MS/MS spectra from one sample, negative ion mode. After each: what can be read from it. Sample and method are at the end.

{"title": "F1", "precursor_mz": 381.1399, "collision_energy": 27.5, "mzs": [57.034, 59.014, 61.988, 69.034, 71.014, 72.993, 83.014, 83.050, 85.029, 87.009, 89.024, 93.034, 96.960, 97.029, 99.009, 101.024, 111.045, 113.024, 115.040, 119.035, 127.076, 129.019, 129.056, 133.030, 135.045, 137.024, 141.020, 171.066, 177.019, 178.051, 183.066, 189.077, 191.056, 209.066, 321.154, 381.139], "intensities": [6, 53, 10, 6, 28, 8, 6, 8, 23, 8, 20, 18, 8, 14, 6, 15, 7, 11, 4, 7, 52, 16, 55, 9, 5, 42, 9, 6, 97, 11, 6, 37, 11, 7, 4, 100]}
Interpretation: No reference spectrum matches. Formula: undetermined. Fragments with one fitting formula: 141.020 C6H5O4-, 137.024 C7H5O3-, 129.056 C6H9O3-, 127.076 C7H11O2-, 119.035 C4H7O4-, 113.024 C5H5O3-, 111.045 C6H7O2-, 101.024 C4H5O3-, 99.009 C4H3O3-, 97.029 C5H5O2-, 93.034 C6H5O-, 89.024 C3H5O3-, 87.009 C3H3O3-, 85.029 C4H5O2-, 83.050 C5H7O-, 83.014 C4H3O2-, 72.993 C2HO3-, 71.014 C3H3O2-, 69.034 C4H5O-, 59.014 C2H3O2-, 57.034 C3H5O-.

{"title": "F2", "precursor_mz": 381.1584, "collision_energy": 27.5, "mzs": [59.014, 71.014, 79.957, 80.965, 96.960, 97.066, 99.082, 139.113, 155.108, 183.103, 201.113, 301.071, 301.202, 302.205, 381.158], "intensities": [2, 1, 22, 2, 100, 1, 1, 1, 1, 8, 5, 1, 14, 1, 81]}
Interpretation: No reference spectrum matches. Ranked ion formulas (unconfirmed): C16H29O8S-, score 0.27. Precursor loses SO3 to 301.202.

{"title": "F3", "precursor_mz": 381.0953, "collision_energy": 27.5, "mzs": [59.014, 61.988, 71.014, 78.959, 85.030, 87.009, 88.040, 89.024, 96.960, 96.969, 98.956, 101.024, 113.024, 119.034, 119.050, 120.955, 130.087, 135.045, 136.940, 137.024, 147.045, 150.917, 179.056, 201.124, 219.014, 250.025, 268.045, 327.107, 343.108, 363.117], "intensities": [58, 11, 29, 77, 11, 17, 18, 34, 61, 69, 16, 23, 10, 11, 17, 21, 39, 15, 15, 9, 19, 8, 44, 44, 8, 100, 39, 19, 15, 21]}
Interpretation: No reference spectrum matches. Formula: undetermined. Fragments with one fitting formula: 130.087 C6H12NO2-, 119.050 C8H7O-, 113.024 C5H5O3-, 101.024 C4H5O3-, 89.024 C3H5O3-, 88.040 C3H6NO2-, 87.009 C3H3O3-, 85.030 C4H5O2-, 71.014 C3H3O2-, 59.014 C2H3O2-.

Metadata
Organism listed for the study: Bassia scoparia
Acquired on: Q Exactive
Study: Reference metabolome of Bassia scoparia, several tissues, redundant spectra removed
